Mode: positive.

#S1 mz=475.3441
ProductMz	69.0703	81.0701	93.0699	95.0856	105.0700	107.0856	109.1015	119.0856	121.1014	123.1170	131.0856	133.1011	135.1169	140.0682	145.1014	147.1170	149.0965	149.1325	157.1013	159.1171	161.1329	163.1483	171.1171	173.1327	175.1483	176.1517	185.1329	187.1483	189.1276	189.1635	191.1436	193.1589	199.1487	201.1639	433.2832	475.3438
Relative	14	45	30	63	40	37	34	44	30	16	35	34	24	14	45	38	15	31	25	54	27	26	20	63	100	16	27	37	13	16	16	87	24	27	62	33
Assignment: Fragments with one fitting formula: 173.1327 C13H17+, 171.1171 C13H15+, 163.1483 C12H19+, 161.1329 C12H17+, 159.1171 C12H15+, 157.1013 C12H13+, 149.1325 C11H17+, 149.0965 C10H13O+, 147.1170 C11H15+, 145.1014 C11H13+, 135.1169 C10H15+, 133.1011 C10H13+, 131.0856 C10H11+, 123.1170 C9H15+, 121.1014 C9H13+, 119.0856 C9H11+, 109.1015 C8H13+, 107.0856 C8H11+, 105.0700 C8H9+, 95.0856 C7H11+, 93.0699 C7H9+, 81.0701 C6H9+, 69.0703 C5H9+. Formula: undetermined. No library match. tR 3.9 min.

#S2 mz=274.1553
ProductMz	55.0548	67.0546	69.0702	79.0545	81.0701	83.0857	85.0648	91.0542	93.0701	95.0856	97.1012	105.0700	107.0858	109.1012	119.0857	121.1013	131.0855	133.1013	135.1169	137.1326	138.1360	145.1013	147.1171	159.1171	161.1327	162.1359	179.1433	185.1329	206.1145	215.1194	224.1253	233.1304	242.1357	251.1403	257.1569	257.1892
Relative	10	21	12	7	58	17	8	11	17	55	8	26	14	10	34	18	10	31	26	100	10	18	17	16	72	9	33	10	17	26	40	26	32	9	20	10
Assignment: Fragments with one fitting formula: 161.1327 C12H17+, 159.1171 C12H15+, 147.1171 C11H15+, 145.1013 C11H13+, 137.1326 C10H17+, 135.1169 C10H15+, 133.1013 C10H13+, 131.0855 C10H11+, 121.1013 C9H13+, 119.0857 C9H11+, 109.1012 C8H13+, 107.0858 C8H11+, 105.0700 C8H9+, 97.1012 C7H13+, 95.0856 C7H11+, 93.0701 C7H9+, 91.0542 C7H7+, 83.0857 C6H11+, 81.0701 C6H9+, 79.0545 C6H7+, 69.0702 C5H9+, 67.0546 C5H7+, 55.0548 C4H7+. Candidate ion formulas, none certain: C15H20N3O2+, score 0.16. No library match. tR 3.9 min.

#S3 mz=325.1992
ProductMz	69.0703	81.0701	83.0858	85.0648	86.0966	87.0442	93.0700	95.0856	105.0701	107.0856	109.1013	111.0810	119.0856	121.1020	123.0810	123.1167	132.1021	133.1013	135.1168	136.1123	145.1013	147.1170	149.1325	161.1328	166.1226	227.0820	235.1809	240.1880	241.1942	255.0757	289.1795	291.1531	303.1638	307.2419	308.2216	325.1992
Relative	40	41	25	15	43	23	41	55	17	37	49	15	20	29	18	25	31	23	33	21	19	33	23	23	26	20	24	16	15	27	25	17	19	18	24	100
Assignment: Losses from the precursor: 2 H2O to 289.1795. Fragments with one fitting formula: 161.1328 C12H17+, 149.1325 C11H17+, 147.1170 C11H15+, 145.1013 C11H13+, 136.1123 C9H14N+, 135.1168 C10H15+, 133.1013 C10H13+, 123.1167 C9H15+, 123.0810 C8H11O+, 121.1020 C9H13+, 119.0856 C9H11+, 111.0810 C7H11O+, 109.1013 C8H13+, 107.0856 C8H11+, 105.0701 C8H9+, 95.0856 C7H11+, 93.0700 C7H9+, 87.0442 C4H7O2+, 86.0966 C5H12N+, 83.0858 C6H11+, 81.0701 C6H9+, 69.0703 C5H9+. Formula: undetermined. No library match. tR 3.9 min.

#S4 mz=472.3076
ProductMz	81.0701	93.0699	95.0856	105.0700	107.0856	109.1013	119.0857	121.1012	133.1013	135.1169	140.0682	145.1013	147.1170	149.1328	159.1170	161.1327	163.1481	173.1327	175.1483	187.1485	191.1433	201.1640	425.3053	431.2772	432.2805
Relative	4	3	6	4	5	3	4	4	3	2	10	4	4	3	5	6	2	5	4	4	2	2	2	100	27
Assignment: Fragments with one fitting formula: 173.1327 C13H17+, 161.1327 C12H17+, 159.1170 C12H15+, 107.0856 C8H11+, 95.0856 C7H11+. Candidate ion formulas, none certain: C28H42NO5+, score 0.14. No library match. tR 3.9 min.

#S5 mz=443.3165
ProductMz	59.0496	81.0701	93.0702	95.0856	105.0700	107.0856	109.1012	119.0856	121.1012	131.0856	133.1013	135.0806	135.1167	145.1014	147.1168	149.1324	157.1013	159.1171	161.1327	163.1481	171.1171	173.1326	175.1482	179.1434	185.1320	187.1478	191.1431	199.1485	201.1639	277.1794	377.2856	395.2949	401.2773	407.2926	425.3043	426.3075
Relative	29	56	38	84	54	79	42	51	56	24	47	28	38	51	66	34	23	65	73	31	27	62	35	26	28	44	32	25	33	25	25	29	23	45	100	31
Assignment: Fragments with one fitting formula: 173.1326 C13H17+, 171.1171 C13H15+, 163.1481 C12H19+, 161.1327 C12H17+, 159.1171 C12H15+, 157.1013 C12H13+, 149.1324 C11H17+, 147.1168 C11H15+, 145.1014 C11H13+, 135.1167 C10H15+, 133.1013 C10H13+, 131.0856 C10H11+, 121.1012 C9H13+, 119.0856 C9H11+, 109.1012 C8H13+, 107.0856 C8H11+, 105.0700 C8H9+, 95.0856 C7H11+, 93.0702 C7H9+, 81.0701 C6H9+, 59.0496 C3H7O+. Formula: undetermined. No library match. tR 3.9 min.

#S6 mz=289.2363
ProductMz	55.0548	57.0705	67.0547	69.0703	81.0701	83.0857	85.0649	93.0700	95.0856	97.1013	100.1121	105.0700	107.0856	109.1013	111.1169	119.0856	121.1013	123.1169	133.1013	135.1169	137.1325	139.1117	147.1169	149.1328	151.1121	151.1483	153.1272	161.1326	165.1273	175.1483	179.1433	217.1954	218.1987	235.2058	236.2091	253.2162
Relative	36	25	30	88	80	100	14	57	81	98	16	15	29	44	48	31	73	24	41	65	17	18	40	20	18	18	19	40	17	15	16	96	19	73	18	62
ann	C4H7+	C4H9+	C5H7+	C5H9+	C6H9+	C6H11+	C5H9O+	C7H9+	C7H11+	C7H13+	-	C8H9+	C8H11+	C8H13+	C8H15+	C9H11+	C9H13+	C9H15+	C10H13+	C10H15+	C10H17+	C9H15O+	C11H15+	C11H17+	C10H15O+	C11H19+	C10H17O+	-	-	C13H19+	-	C16H25+ loss of H8O4	-	C16H27O+ loss of 3 H2O	-	C16H29O2+ loss of 2 H2O
Assignment: C16H33O4+; most likely C16H32O4 as [M+H]+. No structure assigned. tR 3.9 min.
Chance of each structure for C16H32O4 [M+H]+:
- 10,16-dihydroxyhexadecanoic acid, O=C(O)CCCCCCCCC(O)CCCCCCO, p=0.13
- 9,16-dihydroxy-palmitic acid, O=C(O)CCCCCCCC(O)CCCCCCCO, p=0.05
- 11,16-dihydroxyhexadecanoic acid, O=C(O)CCCCCCCCCC(O)CCCCCO, p=0.03
- other, p=0.79

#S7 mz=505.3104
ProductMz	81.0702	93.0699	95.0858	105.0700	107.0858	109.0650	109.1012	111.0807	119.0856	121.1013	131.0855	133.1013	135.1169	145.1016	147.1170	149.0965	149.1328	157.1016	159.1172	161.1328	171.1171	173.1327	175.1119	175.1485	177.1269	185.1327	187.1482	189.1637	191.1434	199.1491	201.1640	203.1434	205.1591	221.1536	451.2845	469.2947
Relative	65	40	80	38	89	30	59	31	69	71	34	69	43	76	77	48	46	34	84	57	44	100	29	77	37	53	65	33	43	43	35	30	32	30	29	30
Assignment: Fragments with one fitting formula: 173.1327 C13H17+, 171.1171 C13H15+, 161.1328 C12H17+, 159.1172 C12H15+, 157.1016 C12H13+, 149.1328 C11H17+, 149.0965 C10H13O+, 147.1170 C11H15+, 145.1016 C11H13+, 135.1169 C10H15+, 133.1013 C10H13+, 131.0855 C10H11+, 121.1013 C9H13+, 119.0856 C9H11+, 111.0807 C7H11O+, 109.1012 C8H13+, 109.0650 C7H9O+, 107.0858 C8H11+, 105.0700 C8H9+, 95.0858 C7H11+, 93.0699 C7H9+, 81.0702 C6H9+. Candidate ion formulas, none certain: C36H41O2+, score 0.33; C24H45N2O9+, score 0.08. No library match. tR 4.0 min.

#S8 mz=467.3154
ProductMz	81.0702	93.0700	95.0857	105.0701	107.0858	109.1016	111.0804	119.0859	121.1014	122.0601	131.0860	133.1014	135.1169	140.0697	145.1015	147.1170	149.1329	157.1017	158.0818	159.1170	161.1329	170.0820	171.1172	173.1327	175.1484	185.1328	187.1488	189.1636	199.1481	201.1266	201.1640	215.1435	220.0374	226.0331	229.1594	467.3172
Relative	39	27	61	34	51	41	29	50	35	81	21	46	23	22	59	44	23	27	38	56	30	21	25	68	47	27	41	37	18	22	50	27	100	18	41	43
ann	C6H9+	C7H9+	C7H11+	C8H9+	C8H11+	C8H13+	C7H11O+	C9H11+	C9H13+	-	C10H11+	C10H13+	C10H15+	-	C11H13+	C11H15+	C11H17+	C12H13+	-	C12H15+	C12H17+	-	C13H15+	C13H17+	C13H19+	C14H17+	C14H19+	C14H21+	C15H19+	C14H17O+	C15H21+	C15H19O+	-	-	C16H21O+	precursor
Assignment: The ion is C30H43O4+. Class: Prenol lipids. tR 4.0 min.

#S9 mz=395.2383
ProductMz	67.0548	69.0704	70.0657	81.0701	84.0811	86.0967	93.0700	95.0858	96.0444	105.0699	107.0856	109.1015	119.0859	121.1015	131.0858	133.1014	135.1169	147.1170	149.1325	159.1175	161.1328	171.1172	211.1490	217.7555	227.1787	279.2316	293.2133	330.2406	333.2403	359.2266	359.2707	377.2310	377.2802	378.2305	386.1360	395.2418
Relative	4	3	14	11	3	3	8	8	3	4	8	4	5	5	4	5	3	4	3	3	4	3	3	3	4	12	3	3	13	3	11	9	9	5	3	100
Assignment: Fragments with one fitting formula: 171.1172 C13H15+, 161.1328 C12H17+, 159.1175 C12H15+, 149.1325 C11H17+, 147.1170 C11H15+, 135.1169 C10H15+, 133.1014 C10H13+, 131.0858 C10H11+, 121.1015 C9H13+, 119.0859 C9H11+, 109.1015 C8H13+, 107.0856 C8H11+, 105.0699 C8H9+, 95.0858 C7H11+, 93.0700 C7H9+, 86.0967 C5H12N+, 84.0811 C5H10N+, 81.0701 C6H9+, 70.0657 C4H8N+, 69.0704 C5H9+, 67.0548 C5H7+. Formula: undetermined. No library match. tR 4.0 min.

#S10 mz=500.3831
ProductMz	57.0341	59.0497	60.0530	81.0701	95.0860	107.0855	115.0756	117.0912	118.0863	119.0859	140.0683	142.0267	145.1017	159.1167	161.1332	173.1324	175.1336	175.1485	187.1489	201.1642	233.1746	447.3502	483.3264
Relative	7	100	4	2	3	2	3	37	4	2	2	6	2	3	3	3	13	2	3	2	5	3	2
ann	C3H5O+	C3H7O+	-	-	-	-	-	C6H13O2+	-	-	-	-	-	-	-	-	C9H19O3+	-	-	-	C12H25O4+	-	-
Assignment: [M+NH4]+ of C24H50O9; best candidate, uncertain: PPG (8), CC(O)COC(C)COC(C)COC(C)COC(C)COC(C)COC(C)COC(C)CO. tR 4.0 min.
Chance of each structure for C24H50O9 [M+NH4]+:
- PPG (8), CC(O)COC(C)COC(C)COC(C)COC(C)COC(C)COC(C)COC(C)CO, p=0.70
- CC(O)COC(C)COC(C)COC(C)COCC(C)OCC(C)OCC(C)OCC(C)O, p=0.06
- other, p=0.24

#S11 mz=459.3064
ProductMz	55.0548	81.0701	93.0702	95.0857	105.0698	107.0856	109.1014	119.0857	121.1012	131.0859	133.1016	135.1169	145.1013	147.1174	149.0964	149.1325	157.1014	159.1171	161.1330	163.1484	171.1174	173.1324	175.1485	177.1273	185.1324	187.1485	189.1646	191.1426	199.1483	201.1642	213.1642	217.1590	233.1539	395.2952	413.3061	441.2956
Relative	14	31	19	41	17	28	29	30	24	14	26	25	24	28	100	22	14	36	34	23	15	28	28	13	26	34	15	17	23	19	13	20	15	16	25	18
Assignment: Losses from the precursor: H2O to 441.2956. Candidate ion formulas, none certain: C23H43N2O7+, score 0.64; C26H44NaO5+, score 0.11. The first would be C23H42N2O7 as [M+H]+. If C23H43N2O7+: assigned ions: 441.2956 C23H41N2O6+, 233.1539 C15H21O2+, 217.1590 C15H21O+, 213.1642 C16H21+, 201.1642 C15H21+, 199.1483 C15H19+, 191.1426 C13H19O+, 189.1646 C14H21+, 187.1485 C14H19+, 185.1324 C14H17+, 177.1273 C12H17O+, 175.1485 C13H19+, 173.1324 C13H17+, 171.1174 C13H15+, 163.1484 C12H19+, 161.1330 C12H17+, 159.1171 C12H15+, 157.1014 C12H13+, 149.1325 C11H17+, 149.0964 C10H13O+, 147.1174 C11H15+, 145.1013 C11H13+, 135.1169 C10H15+, 133.1016 C10H13+, 131.0859 C10H11+, 121.1012 C9H13+, 119.0857 C9H11+, 109.1014 C8H13+, 107.0856 C8H11+, 105.0698 C8H9+, 95.0857 C7H11+, 93.0702 C7H9+, 81.0701 C6H9+, 55.0548 C4H7+. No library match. tR 4.0 min.

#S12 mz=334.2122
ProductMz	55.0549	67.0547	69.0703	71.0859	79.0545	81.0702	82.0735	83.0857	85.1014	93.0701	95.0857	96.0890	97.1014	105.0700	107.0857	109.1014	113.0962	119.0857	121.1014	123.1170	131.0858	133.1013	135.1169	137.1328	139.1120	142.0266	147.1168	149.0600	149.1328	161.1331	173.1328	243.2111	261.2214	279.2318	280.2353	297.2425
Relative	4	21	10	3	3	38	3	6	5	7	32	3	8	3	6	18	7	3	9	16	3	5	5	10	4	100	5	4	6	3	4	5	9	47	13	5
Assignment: Fragments with one fitting formula: 149.1328 C11H17+, 137.1328 C10H17+, 135.1169 C10H15+, 133.1013 C10H13+, 123.1170 C9H15+, 121.1014 C9H13+, 109.1014 C8H13+, 107.0857 C8H11+, 97.1014 C7H13+, 95.0857 C7H11+, 93.0701 C7H9+, 85.1014 C6H13+, 83.0857 C6H11+, 81.0702 C6H9+, 69.0703 C5H9+, 67.0547 C5H7+. Formula: undetermined. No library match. tR 4.0 min.

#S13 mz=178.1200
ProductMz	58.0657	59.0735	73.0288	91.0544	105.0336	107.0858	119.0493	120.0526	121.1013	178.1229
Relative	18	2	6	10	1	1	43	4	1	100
ann	C3H8N+	-	-	C7H7+ loss of C4H9NO	-	-	C8H7O+ loss of C3H9N	-	-	precursor
Assignment: C11H16NO+; most likely C11H15NO as [M+H]+. No structure assigned. tR 4.0 min.

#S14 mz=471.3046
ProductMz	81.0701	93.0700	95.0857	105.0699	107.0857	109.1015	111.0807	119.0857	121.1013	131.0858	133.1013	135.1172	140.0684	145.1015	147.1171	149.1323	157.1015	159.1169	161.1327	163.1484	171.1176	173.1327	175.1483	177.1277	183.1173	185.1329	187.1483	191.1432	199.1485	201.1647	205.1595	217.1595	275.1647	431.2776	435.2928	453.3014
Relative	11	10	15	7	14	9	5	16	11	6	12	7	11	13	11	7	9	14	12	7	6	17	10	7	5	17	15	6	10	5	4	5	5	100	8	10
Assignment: Fragments with one fitting formula: 173.1327 C13H17+, 171.1176 C13H15+, 163.1484 C12H19+, 161.1327 C12H17+, 159.1169 C12H15+, 157.1015 C12H13+, 149.1323 C11H17+, 147.1171 C11H15+, 145.1015 C11H13+, 135.1172 C10H15+, 133.1013 C10H13+, 131.0858 C10H11+, 121.1013 C9H13+, 119.0857 C9H11+, 109.1015 C8H13+, 107.0857 C8H11+, 105.0699 C8H9+, 95.0857 C7H11+, 93.0700 C7H9+, 81.0701 C6H9+. Candidate ion formulas, none certain: C24H43N2O7+, score 0.10. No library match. tR 4.1 min.

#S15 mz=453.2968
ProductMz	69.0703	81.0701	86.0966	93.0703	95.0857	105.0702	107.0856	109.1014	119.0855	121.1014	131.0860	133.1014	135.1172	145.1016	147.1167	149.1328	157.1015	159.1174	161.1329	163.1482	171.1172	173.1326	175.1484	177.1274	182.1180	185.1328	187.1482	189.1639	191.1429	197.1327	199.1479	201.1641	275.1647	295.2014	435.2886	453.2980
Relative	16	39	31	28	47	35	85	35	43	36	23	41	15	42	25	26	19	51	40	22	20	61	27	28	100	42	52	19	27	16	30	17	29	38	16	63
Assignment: Losses from the precursor: H2O to 435.2886. Candidate ion formulas, none certain: C24H41N2O6+, score 0.57. The first would be C24H40N2O6 as [M+H]+. If C24H41N2O6+: fragment formulas: 295.2014 C16H27N2O3+, 275.1647 C17H23O3+, 201.1641 C15H21+, 199.1479 C15H19+, 197.1327 C15H17+, 191.1429 C13H19O+, 189.1639 C14H21+, 187.1482 C14H19+, 185.1328 C14H17+, 182.1180 C10H16NO2+, 177.1274 C12H17O+, 175.1484 C13H19+, 173.1326 C13H17+, 171.1172 C13H15+, 163.1482 C12H19+, 161.1329 C12H17+, 159.1174 C12H15+, 157.1015 C12H13+, 149.1328 C11H17+, 147.1167 C11H15+, 145.1016 C11H13+, 135.1172 C10H15+, 133.1014 C10H13+, 131.0860 C10H11+, 121.1014 C9H13+, 119.0855 C9H11+, 109.1014 C8H13+, 107.0856 C8H11+, 105.0702 C8H9+, 95.0857 C7H11+, 93.0703 C7H9+, 86.0966 C5H12N+, 81.0701 C6H9+, 69.0703 C5H9+. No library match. tR 4.1 min.

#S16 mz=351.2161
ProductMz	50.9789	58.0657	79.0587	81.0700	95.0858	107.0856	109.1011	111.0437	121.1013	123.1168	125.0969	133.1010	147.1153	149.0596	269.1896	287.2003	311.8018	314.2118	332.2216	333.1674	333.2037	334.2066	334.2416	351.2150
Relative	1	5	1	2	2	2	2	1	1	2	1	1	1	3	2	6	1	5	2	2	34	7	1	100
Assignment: The ion is C20H31O5+. tR 4.1 min.

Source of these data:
Organism or sample type: Mus musculus
Acquired on: Q Exactive
Sample: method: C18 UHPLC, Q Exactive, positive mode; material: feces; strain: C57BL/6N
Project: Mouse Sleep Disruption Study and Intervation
Keywords: Sleep Disruption
MassIVE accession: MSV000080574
